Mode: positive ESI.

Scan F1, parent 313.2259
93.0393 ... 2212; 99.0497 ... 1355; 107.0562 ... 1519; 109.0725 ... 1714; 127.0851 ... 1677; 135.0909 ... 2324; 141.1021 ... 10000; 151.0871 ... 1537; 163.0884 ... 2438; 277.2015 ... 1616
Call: Low-mass fragments fit 151.0871 C8H11N2O+, 141.1021 C7H13N2O+. Observed at 4.1 min.

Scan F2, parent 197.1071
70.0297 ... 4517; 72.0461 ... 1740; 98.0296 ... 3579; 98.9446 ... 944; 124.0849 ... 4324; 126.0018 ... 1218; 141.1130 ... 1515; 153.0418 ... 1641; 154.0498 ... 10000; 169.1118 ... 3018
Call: Neutral losses: CO to 169.1118. Observed at 4.0 min.

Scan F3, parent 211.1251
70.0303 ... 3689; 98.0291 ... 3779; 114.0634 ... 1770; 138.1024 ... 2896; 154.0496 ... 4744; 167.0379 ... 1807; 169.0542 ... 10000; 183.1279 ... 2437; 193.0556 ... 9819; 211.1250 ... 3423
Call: Unassigned. Observed at 4.0 min.

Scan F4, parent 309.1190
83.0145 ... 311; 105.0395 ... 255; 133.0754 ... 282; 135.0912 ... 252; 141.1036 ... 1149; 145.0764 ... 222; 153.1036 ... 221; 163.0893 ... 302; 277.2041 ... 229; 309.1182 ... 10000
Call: Low-mass fragments fit 145.0764 C9H9N2+, 135.0912 C8H11N2+. Observed at 4.1 min.

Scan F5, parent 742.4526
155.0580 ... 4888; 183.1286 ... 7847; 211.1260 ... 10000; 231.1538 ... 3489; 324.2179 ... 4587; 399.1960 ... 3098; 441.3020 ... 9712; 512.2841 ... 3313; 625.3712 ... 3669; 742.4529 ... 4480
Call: Ion formula probably C38H60N7O8+. This spectrum alone may not be enough to confirm it. (p = 0.52). Observed at 3.5 min.
Structure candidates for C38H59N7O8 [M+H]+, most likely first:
- 0.11 CCC(C)C(NC(=O)C(NC(=O)C1CCCN1C(=O)C(Cc1ccccc1)NC(=O)C1CCCN1C(=O)CN)C(C)CC)C(=O)NC(C(=O)O)C(C)C
- 0.06 CCC(C)C(NC(=O)C1CCCN1C(=O)C(Cc1ccccc1)NC(=O)C1CCCN1C(=O)CN)C(=O)NC(CC(C)C)C(=O)NC(C(=O)O)C(C)C
- 0.83 not listed
Peak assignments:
- m/z 155.0580 C7H9NO3+•
- m/z 399.1960 C27H27O3+
- m/z 625.3712 C33H49N6O6+
- m/z 742.4529 C38H60N7O8+ (precursor)

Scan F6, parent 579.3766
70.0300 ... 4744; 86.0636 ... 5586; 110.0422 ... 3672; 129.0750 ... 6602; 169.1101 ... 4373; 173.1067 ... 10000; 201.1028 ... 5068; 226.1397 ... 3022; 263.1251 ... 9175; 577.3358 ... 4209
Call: Low-mass fragments fit 173.1067 C11H13N2+. Observed at 4.0 min.

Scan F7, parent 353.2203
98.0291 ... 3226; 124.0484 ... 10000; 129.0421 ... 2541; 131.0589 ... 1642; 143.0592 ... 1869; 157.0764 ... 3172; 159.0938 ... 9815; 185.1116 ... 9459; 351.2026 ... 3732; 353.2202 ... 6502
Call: Low-mass fragments fit 157.0764 C10H9N2+. Observed at 4.1 min.

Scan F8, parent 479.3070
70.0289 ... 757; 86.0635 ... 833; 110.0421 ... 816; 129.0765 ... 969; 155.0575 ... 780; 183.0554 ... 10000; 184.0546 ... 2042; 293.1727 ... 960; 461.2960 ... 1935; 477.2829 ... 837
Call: Neutral losses: H2O to 461.2960. Low-mass fragments fit 70.0289 C3H4NO+. Observed at 4.2 min.

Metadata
Sample origin: Staphylococcus sp.
MS platform: impact HD
Preparation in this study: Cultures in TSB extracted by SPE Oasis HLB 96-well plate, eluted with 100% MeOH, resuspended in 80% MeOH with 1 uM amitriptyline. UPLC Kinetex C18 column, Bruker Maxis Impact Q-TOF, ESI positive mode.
Sample metadata: material: culture extract of skin isolate; setting: human skin isolate; medium: TSB; extract: SPE HLB, 100% MeOH elution
Title: Human Skin Microbiome Isolates
Tags: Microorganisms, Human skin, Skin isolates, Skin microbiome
